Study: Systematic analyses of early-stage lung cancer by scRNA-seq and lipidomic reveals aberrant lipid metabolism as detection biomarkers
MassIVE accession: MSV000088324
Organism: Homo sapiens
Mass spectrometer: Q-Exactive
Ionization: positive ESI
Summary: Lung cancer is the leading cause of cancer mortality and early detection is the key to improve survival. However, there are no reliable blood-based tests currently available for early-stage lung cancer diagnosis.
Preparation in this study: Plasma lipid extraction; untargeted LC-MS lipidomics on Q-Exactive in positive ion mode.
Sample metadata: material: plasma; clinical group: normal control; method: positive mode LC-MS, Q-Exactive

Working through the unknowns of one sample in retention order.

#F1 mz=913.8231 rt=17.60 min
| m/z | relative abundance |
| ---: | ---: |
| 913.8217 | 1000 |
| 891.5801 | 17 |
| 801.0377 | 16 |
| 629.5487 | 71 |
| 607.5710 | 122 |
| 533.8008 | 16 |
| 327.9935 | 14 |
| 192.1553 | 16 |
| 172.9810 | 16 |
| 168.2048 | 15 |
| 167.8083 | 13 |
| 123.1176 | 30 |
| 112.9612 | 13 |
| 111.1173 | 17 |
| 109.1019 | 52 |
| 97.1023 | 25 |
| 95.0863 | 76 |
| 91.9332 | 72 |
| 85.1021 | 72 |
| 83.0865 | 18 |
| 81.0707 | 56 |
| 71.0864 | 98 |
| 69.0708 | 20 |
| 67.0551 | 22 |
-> Best ion formula, uncertain: C57H110NaO6+.
Peak assignments: m/z 67.0551 C5H7+ | m/z 69.0708 C5H9+ | m/z 71.0864 C5H11+ | m/z 81.0707 C6H9+ | m/z 83.0865 C6H11+ | m/z 85.1021 C6H13+ | m/z 95.0863 C7H11+ | m/z 97.1023 C7H13+ | m/z 109.1019 C8H13+ | m/z 111.1173 C8H15+ | m/z 123.1176 C9H15+ | m/z 629.5487 C39H74NaO4+ | m/z 913.8217 C57H110NaO6+ (precursor)

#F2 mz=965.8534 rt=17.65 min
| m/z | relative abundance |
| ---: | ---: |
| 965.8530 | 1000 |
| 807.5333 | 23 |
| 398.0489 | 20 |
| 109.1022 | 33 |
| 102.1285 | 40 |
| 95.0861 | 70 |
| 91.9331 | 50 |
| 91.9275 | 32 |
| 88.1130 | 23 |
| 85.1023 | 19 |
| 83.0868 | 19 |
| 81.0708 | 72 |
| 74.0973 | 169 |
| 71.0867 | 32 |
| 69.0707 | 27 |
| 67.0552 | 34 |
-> Ion formula C61H114NaO6+; adduct and structure open. Another ion of the same compound would help confirm this.

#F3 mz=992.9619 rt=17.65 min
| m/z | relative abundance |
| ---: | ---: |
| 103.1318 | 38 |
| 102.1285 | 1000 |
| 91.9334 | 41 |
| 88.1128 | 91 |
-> Low-mass fragments fit 102.1285 C6H16N+, 88.1128 C5H14N+.

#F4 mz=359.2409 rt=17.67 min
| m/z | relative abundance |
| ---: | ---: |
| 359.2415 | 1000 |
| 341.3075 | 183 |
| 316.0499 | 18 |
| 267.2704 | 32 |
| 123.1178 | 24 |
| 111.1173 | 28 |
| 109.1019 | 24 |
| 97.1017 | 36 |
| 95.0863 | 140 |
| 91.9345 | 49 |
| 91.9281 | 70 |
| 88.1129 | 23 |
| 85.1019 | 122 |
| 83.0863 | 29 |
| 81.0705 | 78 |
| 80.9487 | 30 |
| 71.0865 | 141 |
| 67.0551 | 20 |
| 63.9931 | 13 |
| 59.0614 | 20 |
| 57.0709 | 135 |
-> Likely formula C17H36O6 ([M+Na]+, ion C17H36NaO6+). Another ion of the same compound would help confirm this. Confidence 0.87.
Peak assignments: m/z 57.0709 C4H9+ | m/z 67.0551 C5H7+ | m/z 71.0865 C5H11+ | m/z 81.0705 C6H9+ | m/z 83.0863 C6H11+ | m/z 85.1019 C6H13+ | m/z 95.0863 C7H11+ | m/z 97.1017 C7H13+ | m/z 109.1019 C8H13+ | m/z 111.1173 C8H15+ | m/z 123.1178 C9H15+ | m/z 359.2415 C17H36NaO6+ (precursor)

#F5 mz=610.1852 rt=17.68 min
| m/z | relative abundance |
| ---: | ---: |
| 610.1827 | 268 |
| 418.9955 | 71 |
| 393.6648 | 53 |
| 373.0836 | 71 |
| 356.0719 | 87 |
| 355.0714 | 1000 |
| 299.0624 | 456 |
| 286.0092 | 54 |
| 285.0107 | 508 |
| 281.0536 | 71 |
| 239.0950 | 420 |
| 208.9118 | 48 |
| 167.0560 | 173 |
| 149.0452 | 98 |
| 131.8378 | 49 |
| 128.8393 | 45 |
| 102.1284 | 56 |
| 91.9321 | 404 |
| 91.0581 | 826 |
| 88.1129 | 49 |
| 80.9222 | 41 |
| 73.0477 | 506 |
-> Likely siloxane background ion. Confidence 0.95.

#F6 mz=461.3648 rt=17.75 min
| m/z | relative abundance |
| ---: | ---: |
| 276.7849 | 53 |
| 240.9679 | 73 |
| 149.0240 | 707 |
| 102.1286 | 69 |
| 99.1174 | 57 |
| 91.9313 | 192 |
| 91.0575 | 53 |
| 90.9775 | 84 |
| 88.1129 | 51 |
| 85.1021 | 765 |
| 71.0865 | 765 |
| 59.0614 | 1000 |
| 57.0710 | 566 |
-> Ion formula C29H49O4+; adduct and structure open. Confidence 1.00.
Peak assignments: m/z 57.0710 C4H9+ | m/z 71.0865 C5H11+ | m/z 85.1021 C6H13+ | m/z 99.1174 C7H15+ | m/z 149.0240 C8H5O3+

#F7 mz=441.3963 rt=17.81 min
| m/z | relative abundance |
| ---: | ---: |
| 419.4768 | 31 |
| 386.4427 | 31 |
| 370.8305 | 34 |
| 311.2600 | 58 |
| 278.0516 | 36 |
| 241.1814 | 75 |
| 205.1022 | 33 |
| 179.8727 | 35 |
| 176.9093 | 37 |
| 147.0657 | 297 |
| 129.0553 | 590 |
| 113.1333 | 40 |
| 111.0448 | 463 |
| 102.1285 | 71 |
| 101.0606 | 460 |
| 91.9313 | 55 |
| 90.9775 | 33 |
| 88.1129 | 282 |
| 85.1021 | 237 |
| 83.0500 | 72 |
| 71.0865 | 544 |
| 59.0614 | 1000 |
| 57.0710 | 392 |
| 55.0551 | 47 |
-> Likely formula C27H52O4 ([M+H]+, ion C27H53O4+). Class: Fatty Acyls. Confidence 0.90.
Candidates for C27H52O4 [M+H]+, with the chance of each: CCCCCCCCCCCCCOC(=O)CCCCC(=O)OCCCCCCCC (in silico), p=0.14 | not listed, p=0.86
Peak assignments: m/z 55.0551 C4H7+ | m/z 57.0710 C4H9+ | m/z 71.0865 C5H11+ | m/z 83.0500 C5H7O+ | m/z 85.1021 C6H13+ | m/z 101.0606 C5H9O2+ | m/z 111.0448 C6H7O2+ | m/z 113.1333 C8H17+ | m/z 129.0553 C6H9O3+ | m/z 147.0657 C6H11O4+ | m/z 241.1814 C14H25O3+ | m/z 311.2600 C19H35O3+ loss of C8H18O

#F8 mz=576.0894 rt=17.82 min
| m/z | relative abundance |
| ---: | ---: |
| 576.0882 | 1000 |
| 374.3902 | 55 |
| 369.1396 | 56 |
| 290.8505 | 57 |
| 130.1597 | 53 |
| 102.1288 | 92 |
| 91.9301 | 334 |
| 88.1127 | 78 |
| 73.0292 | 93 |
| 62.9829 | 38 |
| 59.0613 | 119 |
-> Low-mass fragments fit 130.1597 C8H20N+, 102.1288 C6H16N+, 88.1127 C5H14N+, 73.0292 C3H5O2+, 59.0613 C2H7N2+.

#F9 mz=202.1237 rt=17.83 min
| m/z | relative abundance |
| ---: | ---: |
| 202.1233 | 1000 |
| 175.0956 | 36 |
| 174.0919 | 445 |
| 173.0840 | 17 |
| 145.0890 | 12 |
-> Tentatively 6-ethoxy-2,4-dimethylquinoline, CCOc1ccc2nc(C)cc(C)c2c1 (C13H15NO, [M+H]+). Confidence 0.67.
Candidates for C13H15NO [M+H]+, with the chance of each: 6-ethoxy-2,4-dimethylquinoline, CCOc1ccc2nc(C)cc(C)c2c1, p=0.67 | not listed, p=0.33
Peak assignments: m/z 174.0919 C11H12NO+ loss of C2H4 | m/z 202.1233 C13H16NO+ (precursor)

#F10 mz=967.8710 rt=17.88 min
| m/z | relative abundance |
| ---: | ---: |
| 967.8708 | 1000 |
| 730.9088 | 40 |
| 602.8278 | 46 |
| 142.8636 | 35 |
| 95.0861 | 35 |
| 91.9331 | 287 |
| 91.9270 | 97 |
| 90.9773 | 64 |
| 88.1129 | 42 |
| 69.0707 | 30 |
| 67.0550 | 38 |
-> Best ion formula, uncertain: C58H115N2O8+. A better scan would help confirm this.

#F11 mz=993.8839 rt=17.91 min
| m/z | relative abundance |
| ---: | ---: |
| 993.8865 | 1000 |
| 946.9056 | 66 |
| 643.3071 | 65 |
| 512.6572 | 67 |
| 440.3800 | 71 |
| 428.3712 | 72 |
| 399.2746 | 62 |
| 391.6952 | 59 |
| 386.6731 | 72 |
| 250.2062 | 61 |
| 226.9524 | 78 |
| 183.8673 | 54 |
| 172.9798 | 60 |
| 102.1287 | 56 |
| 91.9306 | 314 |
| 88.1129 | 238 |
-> Ion formula C63H118NaO6+; adduct and structure open. Another ion of the same compound would help confirm this.

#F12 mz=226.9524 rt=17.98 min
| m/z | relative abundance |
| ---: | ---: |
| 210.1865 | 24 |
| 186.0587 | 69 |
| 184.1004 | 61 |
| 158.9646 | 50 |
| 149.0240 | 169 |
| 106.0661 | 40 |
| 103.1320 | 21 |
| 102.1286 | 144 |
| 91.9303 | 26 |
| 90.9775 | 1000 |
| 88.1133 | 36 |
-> Probably not a sample metabolite as such: salt cluster ion, C3HO4F3Na3+. Confidence 0.97.

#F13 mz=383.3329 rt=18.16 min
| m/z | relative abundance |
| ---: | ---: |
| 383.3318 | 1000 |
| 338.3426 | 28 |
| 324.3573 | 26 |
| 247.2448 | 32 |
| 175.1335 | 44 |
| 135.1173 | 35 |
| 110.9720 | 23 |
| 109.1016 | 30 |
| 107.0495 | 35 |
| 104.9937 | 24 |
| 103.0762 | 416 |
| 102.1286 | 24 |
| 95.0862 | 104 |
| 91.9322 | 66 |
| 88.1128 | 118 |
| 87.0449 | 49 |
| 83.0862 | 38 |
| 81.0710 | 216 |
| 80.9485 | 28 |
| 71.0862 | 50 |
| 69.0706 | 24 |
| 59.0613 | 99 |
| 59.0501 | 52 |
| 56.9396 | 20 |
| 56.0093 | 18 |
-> Low-mass fragments fit 102.1286 C6H16N+, 95.0862 C7H11+, 88.1128 C5H14N+, 87.0449 C4H7O2+, 83.0862 C6H11+, 81.0710 C6H9+, 71.0862 C5H11+, 69.0706 C5H9+, 59.0613 C2H7N2+, 59.0501 C3H7O+.

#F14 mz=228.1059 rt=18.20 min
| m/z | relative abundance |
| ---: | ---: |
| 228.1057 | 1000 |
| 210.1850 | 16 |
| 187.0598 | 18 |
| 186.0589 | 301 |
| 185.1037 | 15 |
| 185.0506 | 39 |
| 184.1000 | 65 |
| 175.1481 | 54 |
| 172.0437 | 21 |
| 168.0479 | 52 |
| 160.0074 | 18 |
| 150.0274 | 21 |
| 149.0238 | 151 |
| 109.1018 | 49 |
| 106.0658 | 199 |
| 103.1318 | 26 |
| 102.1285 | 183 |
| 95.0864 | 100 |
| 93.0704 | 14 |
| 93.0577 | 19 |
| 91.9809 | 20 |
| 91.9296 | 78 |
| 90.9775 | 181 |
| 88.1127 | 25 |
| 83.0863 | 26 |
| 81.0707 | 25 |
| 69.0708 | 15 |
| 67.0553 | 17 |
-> Best ion formula, uncertain: C11H18NO2S+. This spectrum alone may not be enough to confirm it. Confidence 0.78.
Peak assignments: m/z 67.0553 C5H7+ loss of C6H11NO2S | m/z 69.0708 C5H9+ loss of C6H9NO2S | m/z 81.0707 C6H9+ loss of C5H9NO2S | m/z 83.0863 C6H11+ loss of C5H7NO2S | m/z 88.1127 C5H14N+ loss of C6H4O2S | m/z 93.0704 C7H9+ loss of C4H9NO2S | m/z 95.0864 C7H11+ loss of C4H7NO2S | m/z 106.0658 C7H8N+ loss of C4H10O2S | m/z 109.1018 C8H13+ loss of C3H5NO2S | m/z 168.0479 C8H10NOS+ loss of C3H8O | m/z 172.0437 C7H10NO2S+ loss of C4H8 | m/z 186.0589 C8H12NO2S+ loss of C3H6 | m/z 228.1057 C11H18NO2S+ (precursor)

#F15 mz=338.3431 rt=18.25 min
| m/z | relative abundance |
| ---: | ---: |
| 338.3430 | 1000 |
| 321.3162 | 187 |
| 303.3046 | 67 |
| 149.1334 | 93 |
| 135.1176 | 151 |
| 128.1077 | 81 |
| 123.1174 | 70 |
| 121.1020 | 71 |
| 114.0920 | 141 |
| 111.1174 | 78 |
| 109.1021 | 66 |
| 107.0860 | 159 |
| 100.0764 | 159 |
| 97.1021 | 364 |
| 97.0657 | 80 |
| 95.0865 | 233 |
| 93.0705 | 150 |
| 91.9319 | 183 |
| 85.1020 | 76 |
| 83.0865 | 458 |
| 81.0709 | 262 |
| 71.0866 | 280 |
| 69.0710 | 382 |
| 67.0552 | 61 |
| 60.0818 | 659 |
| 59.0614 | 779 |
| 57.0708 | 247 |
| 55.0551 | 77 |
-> Likely formula C22H43NO ([M+H]+, ion C22H44NO+). Confidence 0.81.
Peak assignments: m/z 55.0551 C4H7+ | m/z 57.0708 C4H9+ | m/z 60.0818 C3H10N+ | m/z 67.0552 C5H7+ | m/z 69.0710 C5H9+ | m/z 71.0866 C5H11+ | m/z 81.0709 C6H9+ | m/z 83.0865 C6H11+ | m/z 85.1020 C6H13+ | m/z 93.0705 C7H9+ | m/z 95.0865 C7H11+ | m/z 97.0657 C6H9O+ | m/z 97.1021 C7H13+ | m/z 100.0764 C5H10NO+ | m/z 107.0860 C8H11+ | m/z 109.1021 C8H13+ | m/z 111.1174 C8H15+ | m/z 114.0920 C6H12NO+ | m/z 121.1020 C9H13+ | m/z 123.1174 C9H15+ | m/z 128.1077 C7H14NO+ | m/z 135.1176 C10H15+ | m/z 149.1334 C11H17+ loss of C11H27NO | m/z 303.3046 C22H39+ loss of H2O + NH3 | m/z 321.3162 C22H41O+ loss of NH3 | m/z 338.3430 C22H44NO+ (precursor)

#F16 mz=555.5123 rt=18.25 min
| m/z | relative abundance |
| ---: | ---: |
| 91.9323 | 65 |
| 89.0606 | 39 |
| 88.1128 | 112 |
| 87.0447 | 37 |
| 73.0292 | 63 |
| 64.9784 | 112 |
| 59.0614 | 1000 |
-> Candidate ion formulas, none certain: C33H67N2O4+ 0.59. If right, neutral C33H66N2O4, [M+H]+. If C33H67N2O4+: fragments: 88.1128 C5H14N+, 73.0292 C3H5O2+, 59.0614 C2H7N2+.

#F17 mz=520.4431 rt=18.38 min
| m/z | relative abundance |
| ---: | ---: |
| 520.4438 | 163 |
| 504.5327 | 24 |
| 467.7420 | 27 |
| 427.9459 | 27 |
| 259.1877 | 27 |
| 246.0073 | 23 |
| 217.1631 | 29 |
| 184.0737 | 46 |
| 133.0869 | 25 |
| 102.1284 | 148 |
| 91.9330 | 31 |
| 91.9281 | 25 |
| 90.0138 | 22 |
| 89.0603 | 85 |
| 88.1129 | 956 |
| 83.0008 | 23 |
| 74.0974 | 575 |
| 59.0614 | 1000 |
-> Low-mass fragments fit 102.1284 C6H16N+, 89.0603 C4H9O2+, 88.1129 C5H14N+, 74.0974 C4H12N+, 59.0614 C2H7N2+.

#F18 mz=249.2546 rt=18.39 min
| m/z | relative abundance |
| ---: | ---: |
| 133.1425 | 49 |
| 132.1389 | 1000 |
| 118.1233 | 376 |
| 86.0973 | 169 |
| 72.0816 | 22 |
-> Low-mass fragments fit 132.1389 C7H18NO+, 118.1233 C6H16NO+.

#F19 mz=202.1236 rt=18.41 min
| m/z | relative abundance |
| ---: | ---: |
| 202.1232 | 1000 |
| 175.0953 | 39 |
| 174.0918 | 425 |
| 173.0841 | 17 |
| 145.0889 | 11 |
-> Tentatively 6-ethoxy-2,4-dimethylquinoline, CCOc1ccc2nc(C)cc(C)c2c1 (C13H15NO, [M+H]+). Confidence 0.67.
Candidates for C13H15NO [M+H]+, with the chance of each: 6-ethoxy-2,4-dimethylquinoline, CCOc1ccc2nc(C)cc(C)c2c1, p=0.67 | not listed, p=0.33
Peak assignments: m/z 174.0918 C11H12NO+ loss of C2H4 | m/z 202.1232 C13H16NO+ (precursor)
